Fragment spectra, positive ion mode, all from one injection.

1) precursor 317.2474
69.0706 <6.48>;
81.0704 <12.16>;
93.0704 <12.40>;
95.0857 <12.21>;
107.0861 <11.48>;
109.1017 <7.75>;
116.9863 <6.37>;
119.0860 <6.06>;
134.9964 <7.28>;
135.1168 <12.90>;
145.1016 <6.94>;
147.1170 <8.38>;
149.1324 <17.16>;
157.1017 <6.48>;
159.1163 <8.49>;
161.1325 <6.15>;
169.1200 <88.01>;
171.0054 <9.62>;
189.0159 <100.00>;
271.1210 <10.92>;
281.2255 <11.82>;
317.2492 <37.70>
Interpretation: Ion formula C21H33O2+; adduct and structure open. Elutes at 270 s.

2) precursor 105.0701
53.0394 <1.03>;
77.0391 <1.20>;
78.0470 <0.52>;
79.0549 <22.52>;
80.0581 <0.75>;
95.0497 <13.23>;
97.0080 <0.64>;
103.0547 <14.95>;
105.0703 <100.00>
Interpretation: Ion formula C8H9+; adduct and structure open. Elutes at 271 s.

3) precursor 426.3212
81.0705 <8.00> [C6H9+];
95.0860 <9.03> [C7H11+];
105.0703 <5.96> [C8H9+];
107.0859 <6.99> [C8H11+];
109.1015 <7.37> [C8H13+];
119.0859 <6.07> [C9H11+];
121.1015 <7.92> [C9H13+];
133.1011 <7.35> [C10H13+];
135.1168 <8.28> [C10H15+];
145.1012 <7.93> [C11H13+];
147.1167 <11.90> [C11H15+];
159.1168 <22.47> [C12H15+];
161.1324 <13.44> [C12H17+];
173.1324 <10.95> [C13H17+];
199.1480 <6.96> [C15H19+];
207.1374 <5.61> [C13H19O2+];
213.1636 <7.86> [C16H21+];
319.2410 <8.33>;
337.2522 <35.84> [C24H33O+ (loss of H11NO4)];
355.2628 <100.00> [C24H35O2+ (loss of H9NO3)];
356.2662 <14.65>;
373.2733 <34.84> [C24H37O3+ (loss of 2 H2O + NH3)]
Interpretation: Likely Muricholic acid, CC(CCC(=O)O)C1CCC2C3C(O)C(O)C4CC(O)CCC4(C)C3CCC12C (C24H40O5, [M+NH4]+). Class: Steroids and steroid derivatives. Elutes at 272 s.
Chance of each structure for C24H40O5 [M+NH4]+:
  Muricholic acid, CC(CCC(=O)O)C1CCC2C3C(O)C(O)C4CC(O)CCC4(C)C3CCC12C 0.73
  CC(CCC(=O)O)C1CCC2C3C(O)CC4CC(O)CCC4(C)C3C(O)CC12C 0.05
  other 0.22

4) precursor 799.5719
81.0706 <5.54> [C6H9+];
95.0862 <5.06> [C7H11+];
107.0859 <5.10> [C8H11+];
109.1012 <5.10> [C8H13+];
121.1016 <4.78> [C9H13+];
135.1170 <6.08> [C10H15+];
145.1009 <6.09> [C11H13+];
147.1168 <9.61> [C11H15+];
149.1323 <4.62> [C11H17+];
159.1168 <19.27> [C12H15+];
161.1324 <12.24> [C12H17+];
173.1326 <7.47> [C13H17+];
175.1481 <5.04> [C13H19+];
195.1376 <4.63> [C12H19O2+];
199.1483 <6.10> [C15H19+];
207.1378 <5.50> [C13H19O2+];
213.1637 <6.95> [C16H21+];
319.2418 <7.89> [C24H31+];
337.2527 <18.07> [C24H33O+];
355.2630 <100.00> [C24H35O2+];
356.2660 <11.55>;
373.2734 <41.26> [C24H37O3+]
Interpretation: Tentative composition C48H79O9+. Another ion of the same compound would help confirm this. Elutes at 272 s.

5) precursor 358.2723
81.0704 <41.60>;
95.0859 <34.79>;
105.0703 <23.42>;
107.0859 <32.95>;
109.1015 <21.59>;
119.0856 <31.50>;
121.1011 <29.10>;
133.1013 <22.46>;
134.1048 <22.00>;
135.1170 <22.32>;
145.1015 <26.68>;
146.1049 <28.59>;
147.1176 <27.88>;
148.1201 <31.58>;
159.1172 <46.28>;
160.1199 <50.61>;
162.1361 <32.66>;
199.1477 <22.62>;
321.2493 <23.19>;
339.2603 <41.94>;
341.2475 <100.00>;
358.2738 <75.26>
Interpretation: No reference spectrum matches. Formula: undetermined. Precursor loses NH3 to 341.2475. By mass alone: 147.1176 C11H15+, 145.1015 C11H13+, 135.1170 C10H15+, 133.1013 C10H13+, 121.1011 C9H13+, 119.0856 C9H11+, 109.1015 C8H13+, 107.0859 C8H11+, 105.0703 C8H9+, 95.0859 C7H11+, 81.0704 C6H9+. Elutes at 274 s.

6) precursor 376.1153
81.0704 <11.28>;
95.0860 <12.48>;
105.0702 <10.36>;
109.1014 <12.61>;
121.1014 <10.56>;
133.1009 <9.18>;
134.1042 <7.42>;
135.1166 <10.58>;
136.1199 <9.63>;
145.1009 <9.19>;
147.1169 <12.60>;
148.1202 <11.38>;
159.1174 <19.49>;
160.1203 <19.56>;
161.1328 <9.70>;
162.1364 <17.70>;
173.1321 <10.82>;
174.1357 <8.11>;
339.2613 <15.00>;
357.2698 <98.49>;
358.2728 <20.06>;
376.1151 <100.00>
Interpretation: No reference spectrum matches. Formula: undetermined. By mass alone: 173.1321 C13H17+, 161.1328 C12H17+, 159.1174 C12H15+, 147.1169 C11H15+, 145.1009 C11H13+, 135.1166 C10H15+, 133.1009 C10H13+, 121.1014 C9H13+, 109.1014 C8H13+, 105.0702 C8H9+, 95.0860 C7H11+, 81.0704 C6H9+. Elutes at 276 s.

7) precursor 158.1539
55.9351 <1.37>;
57.0707 <11.26> [C4H9+];
102.0918 <40.77> [C5H12NO+ (loss of C4H8)];
103.0951 <1.54>;
105.0704 <1.49>;
116.1073 <1.46>;
117.0700 <2.25>;
117.9599 <1.45>;
128.9510 <1.20>;
131.0855 <4.35>;
144.0936 <2.67>;
158.1540 <100.00> [C9H20NO+ precursor]
Interpretation: C9H20NO+; most likely C9H19NO as [M+H]+. No structure assigned. A better scan would help confirm this. Elutes at 277 s.

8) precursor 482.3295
75.0269 <100.00> [C3H7S+];
92.0533 <21.07> [C3H10NS+];
107.0859 <6.18> [C8H11+];
111.9660 <5.50>;
133.1012 <10.93> [C10H13+];
149.0706 <7.21>;
159.1161 <13.60> [C12H15+];
165.9736 <6.63>;
174.0948 <13.78> [C8H16NOS+];
179.9975 <6.03>;
205.1241 <6.08>;
231.1755 <6.90> [C16H23O+];
319.2412 <7.79> [C24H31+];
337.0689 <7.06>;
337.2523 <11.14> [C24H33O+];
355.2583 <7.34>;
395.1057 <6.76>;
428.2995 <21.50> [C27H42NOS+ (loss of 3 H2O)];
446.3095 <20.61> [C27H44NO2S+ (loss of 2 H2O)]
Interpretation: Tentatively CSCCNC(=O)CCC(C)C1CCC2C3C(O)C(O)C4CC(O)CCC4(C)C3CCC12C (C27H47NO4S, [M+H]+). Class: Steroids and steroid derivatives. Elutes at 278 s.
Chance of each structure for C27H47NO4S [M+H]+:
  CSCCNC(=O)CCC(C)C1CCC2C3C(O)C(O)C4CC(O)CCC4(C)C3CCC12C 0.54
  CSCCNC(=O)CCC(C)C1CCC2C3C(O)CC4CC(O)CCC4(C)C3CC(O)C12C 0.17
  other 0.29

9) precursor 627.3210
83.0865 <3.60>;
99.1212 <2.95>;
108.0813 <8.58> [C7H10N+];
108.8901 <2.93>;
108.9154 <2.90>;
126.0916 <18.69> [C7H12NO+];
150.0914 <100.00> [C9H12NO+];
166.0687 <22.63> [C9H12NS+];
168.0477 <18.84> [C8H10NOS+];
168.1021 <21.97> [C9H14NO2+];
173.9388 <3.30>;
180.1021 <6.77> [C10H14NO2+];
210.0581 <29.79> [C10H12NO2S+];
233.1650 <13.07> [C14H21N2O+];
275.1752 <74.61> [C16H23N2O2+];
276.1790 <5.36>;
291.1526 <6.99> [C16H23N2OS+];
293.1859 <31.30> [C16H25N2O3+];
335.1417 <17.21>;
354.4107 <2.97>;
356.6815 <2.86>
Interpretation: Tentative composition C33H47N4O6S+. Elutes at 278 s.

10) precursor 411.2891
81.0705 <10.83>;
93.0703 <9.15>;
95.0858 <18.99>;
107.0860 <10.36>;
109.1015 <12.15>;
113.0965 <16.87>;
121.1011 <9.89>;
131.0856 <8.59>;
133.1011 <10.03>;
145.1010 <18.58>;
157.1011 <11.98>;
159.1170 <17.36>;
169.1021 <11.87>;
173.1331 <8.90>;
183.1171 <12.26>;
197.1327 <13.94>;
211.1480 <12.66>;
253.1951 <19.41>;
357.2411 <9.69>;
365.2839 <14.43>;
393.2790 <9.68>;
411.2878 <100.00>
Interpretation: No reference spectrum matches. Formula: undetermined. Precursor loses H2O to 393.2790, CH2O2 to 365.2839. By mass alone: 173.1331 C13H17+, 159.1170 C12H15+, 157.1011 C12H13+, 145.1010 C11H13+, 133.1011 C10H13+, 131.0856 C10H11+, 121.1011 C9H13+, 113.0965 C7H13O+, 109.1015 C8H13+, 107.0860 C8H11+, 95.0858 C7H11+, 93.0703 C7H9+, 81.0705 C6H9+. Elutes at 278 s.

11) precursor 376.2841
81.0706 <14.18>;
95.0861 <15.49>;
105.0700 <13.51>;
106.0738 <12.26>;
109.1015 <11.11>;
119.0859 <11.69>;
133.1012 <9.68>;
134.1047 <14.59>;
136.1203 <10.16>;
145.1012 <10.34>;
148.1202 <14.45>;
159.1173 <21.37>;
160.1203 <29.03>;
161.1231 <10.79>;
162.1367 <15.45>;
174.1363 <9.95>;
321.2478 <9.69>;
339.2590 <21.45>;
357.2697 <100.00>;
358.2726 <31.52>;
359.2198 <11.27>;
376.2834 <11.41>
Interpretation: Tentative composition C23H38NO3+. Elutes at 281 s.

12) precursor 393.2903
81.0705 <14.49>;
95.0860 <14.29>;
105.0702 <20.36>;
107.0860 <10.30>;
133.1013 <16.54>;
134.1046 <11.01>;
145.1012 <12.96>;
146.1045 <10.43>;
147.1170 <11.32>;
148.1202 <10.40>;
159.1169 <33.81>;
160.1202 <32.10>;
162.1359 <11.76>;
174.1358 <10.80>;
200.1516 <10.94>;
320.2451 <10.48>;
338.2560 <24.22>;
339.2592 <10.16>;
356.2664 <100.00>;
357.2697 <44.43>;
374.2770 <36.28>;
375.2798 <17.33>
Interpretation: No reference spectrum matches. Formula: undetermined. By mass alone: 159.1169 C12H15+, 147.1170 C11H15+, 145.1012 C11H13+, 133.1013 C10H13+, 107.0860 C8H11+, 105.0702 C8H9+, 95.0860 C7H11+, 81.0705 C6H9+. Elutes at 282 s.

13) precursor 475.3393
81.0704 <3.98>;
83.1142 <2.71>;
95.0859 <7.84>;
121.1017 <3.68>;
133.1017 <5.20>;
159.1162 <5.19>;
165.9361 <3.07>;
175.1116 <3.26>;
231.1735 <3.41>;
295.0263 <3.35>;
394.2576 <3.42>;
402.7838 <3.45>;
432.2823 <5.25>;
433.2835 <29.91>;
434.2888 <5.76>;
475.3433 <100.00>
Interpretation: Tentative composition C29H47O5+. A better scan would help confirm this. Elutes at 282 s.

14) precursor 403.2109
81.0705 <4.24> [C6H9+];
91.9015 <4.16>;
93.0703 <4.12> [C7H9+];
95.0858 <7.55> [C7H11+];
107.0860 <5.72> [C8H11+];
109.1012 <5.02> [C8H13+];
119.0858 <4.43> [C9H11+];
133.1015 <6.98> [C10H13+];
145.1012 <6.80> [C11H13+];
147.1168 <5.45> [C11H15+];
157.1013 <4.21> [C12H13+];
159.1158 <4.66>;
171.1168 <5.15> [C13H15+];
197.1331 <3.65> [C15H17+];
199.1475 <4.18> [C15H19+];
349.2521 <5.14>;
367.2631 <15.83>;
381.1926 <4.53>;
385.1975 <36.72> [C21H30NaO5+ (loss of H2O)];
385.2740 <10.57>;
386.2020 <6.15>;
403.2075 <100.00> [C21H32NaO6+ precursor]
Interpretation: C21H32NaO6+; most likely C21H32O6 as [M+Na]+. No structure assigned. Elutes at 282 s.

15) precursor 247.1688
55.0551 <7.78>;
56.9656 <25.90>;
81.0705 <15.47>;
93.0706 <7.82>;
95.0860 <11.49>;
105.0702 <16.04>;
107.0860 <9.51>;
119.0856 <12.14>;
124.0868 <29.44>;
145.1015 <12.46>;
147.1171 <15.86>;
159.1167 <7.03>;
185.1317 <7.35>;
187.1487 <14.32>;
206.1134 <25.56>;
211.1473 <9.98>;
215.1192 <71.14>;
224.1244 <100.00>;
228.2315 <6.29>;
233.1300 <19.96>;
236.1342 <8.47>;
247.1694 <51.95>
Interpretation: Ion formula C16H23O2+; adduct and structure open. Much of the strong signal is not assigned to this ion. Elutes at 284 s.

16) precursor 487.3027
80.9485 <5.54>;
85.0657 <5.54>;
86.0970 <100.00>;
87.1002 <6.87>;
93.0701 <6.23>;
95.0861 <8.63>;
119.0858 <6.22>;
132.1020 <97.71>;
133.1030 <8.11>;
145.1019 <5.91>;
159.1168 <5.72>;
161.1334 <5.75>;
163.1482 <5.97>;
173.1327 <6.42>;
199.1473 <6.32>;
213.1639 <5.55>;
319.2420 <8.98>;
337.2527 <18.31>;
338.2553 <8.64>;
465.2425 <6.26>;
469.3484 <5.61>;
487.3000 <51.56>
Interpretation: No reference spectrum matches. Formula: undetermined. By mass alone: 173.1327 C13H17+, 163.1482 C12H19+, 161.1334 C12H17+, 159.1168 C12H15+, 145.1019 C11H13+, 132.1020 C6H14NO2+, 119.0858 C9H11+, 95.0861 C7H11+, 93.0701 C7H9+, 86.0970 C5H12N+. Elutes at 288 s.

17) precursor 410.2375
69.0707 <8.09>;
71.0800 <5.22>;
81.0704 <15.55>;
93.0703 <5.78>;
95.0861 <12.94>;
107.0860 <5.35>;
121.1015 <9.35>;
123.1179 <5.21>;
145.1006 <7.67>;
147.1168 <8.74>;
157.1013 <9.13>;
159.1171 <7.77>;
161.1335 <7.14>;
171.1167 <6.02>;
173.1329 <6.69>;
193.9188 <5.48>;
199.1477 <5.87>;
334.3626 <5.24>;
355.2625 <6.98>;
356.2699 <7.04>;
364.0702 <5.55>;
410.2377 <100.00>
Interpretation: Tentative composition C24H34NaO4+. The selected precursor is its M+1 isotope peak. Elutes at 289 s.

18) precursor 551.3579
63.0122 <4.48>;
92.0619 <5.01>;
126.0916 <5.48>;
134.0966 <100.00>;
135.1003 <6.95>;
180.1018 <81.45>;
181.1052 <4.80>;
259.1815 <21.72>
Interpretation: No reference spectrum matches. Formula: undetermined. By mass alone: 134.0966 C9H12N+, 126.0916 C7H12NO+. Elutes at 290 s.

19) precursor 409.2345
81.0706 <4.96> [C6H9+];
95.0859 <9.77> [C7H11+];
107.0859 <5.56> [C8H11+];
109.1016 <6.41> [C8H13+];
119.0862 <5.35> [C9H11+];
135.1166 <4.35> [C10H15+];
145.1013 <5.98> [C11H13+];
147.1172 <6.54> [C11H15+];
149.1319 <4.61> [C11H17+];
159.1167 <11.13> [C12H15+];
161.1322 <5.64> [C12H17+];
173.1318 <4.58> [C13H17+];
187.1470 <4.80>;
206.0030 <4.90>;
211.1464 <5.39>;
225.1631 <6.16> [C17H21+];
337.2483 <5.13>;
354.2521 <6.27>;
355.2620 <13.06>;
369.2058 <6.52>;
391.3045 <6.37>;
409.2345 <100.00> [C24H34NaO4+ precursor]
Interpretation: Tentative composition C24H34NaO4+. Elutes at 290 s.

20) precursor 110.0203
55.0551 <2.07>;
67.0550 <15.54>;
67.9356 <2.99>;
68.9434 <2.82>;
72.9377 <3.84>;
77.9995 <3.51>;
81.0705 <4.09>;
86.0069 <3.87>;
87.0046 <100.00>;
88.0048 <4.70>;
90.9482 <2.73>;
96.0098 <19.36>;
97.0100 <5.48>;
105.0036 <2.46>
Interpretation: Reads as magnesium adduct ion (MgC2H4N3O+). A better scan would help confirm this. Elutes at 291 s.

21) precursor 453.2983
81.0704 <8.20> [C6H9+];
86.0892 <6.19>;
106.9261 <6.34>;
107.0859 <6.76> [C8H11+];
109.1017 <6.72> [C8H13+];
149.0958 <9.34> [C10H13O+];
173.0937 <6.16> [C10H14NaO+];
209.1342 <6.48>;
282.3524 <6.14>;
294.9741 <6.76>;
314.7045 <6.17>;
411.2506 <27.83> [C24H36NaO4+ (loss of C3H6)];
412.2556 <13.28>;
453.2984 <100.00> [C27H42NaO4+ precursor]
Interpretation: C27H42NaO4+; most likely C27H42O4 as [M+Na]+. No structure assigned. A better scan would help confirm this. Elutes at 293 s.
Chance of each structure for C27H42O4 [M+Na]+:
  CC(C)OC(=O)CCC(C)C1CCC2C3C(=O)CC4CC(=O)CCC4(C)C3CCC12C 0.05
  dihydroxy-24-oxocalciol, C=C1C(=CC=C2CCCC3(C)C2CCC3C(C)CCC(=O)C(C)(C)O)CC(O)CC1O 0.04
  23S,25-dihydroxy-24-oxocholecalciferol, C=C1CCC(O)CC1=CC=C1CCCC2(C)C1CCC2C(C)CC(O)C(=O)C(C)(C)O 0.03
  other 0.88

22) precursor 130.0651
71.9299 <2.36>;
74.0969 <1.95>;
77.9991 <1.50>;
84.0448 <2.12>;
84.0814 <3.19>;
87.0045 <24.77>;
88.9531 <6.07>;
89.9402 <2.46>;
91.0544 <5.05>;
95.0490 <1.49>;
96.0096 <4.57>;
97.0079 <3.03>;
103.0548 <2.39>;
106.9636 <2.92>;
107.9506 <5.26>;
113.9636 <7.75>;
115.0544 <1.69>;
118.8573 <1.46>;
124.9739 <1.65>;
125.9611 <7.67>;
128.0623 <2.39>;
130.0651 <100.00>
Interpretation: Tentative composition C9H8N+. Possibly formed in the source. Elutes at 293 s.

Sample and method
Organism or sample type: Rattus norvegicus
Mass spectrometer: Q Exactive
This injection: latitude and longitude as deposited: 42.06 N, 87.67 W; method: C18 reverse phase, positive mode, Q Exactive; time: time point 3; extract: methanol-water methanol-water (1:1); material: feces; sleep: sleep deprivation; strain: Sprague Dawley; treatment: control diet
Title: ONR Primary - Stool and Plasma
Keywords: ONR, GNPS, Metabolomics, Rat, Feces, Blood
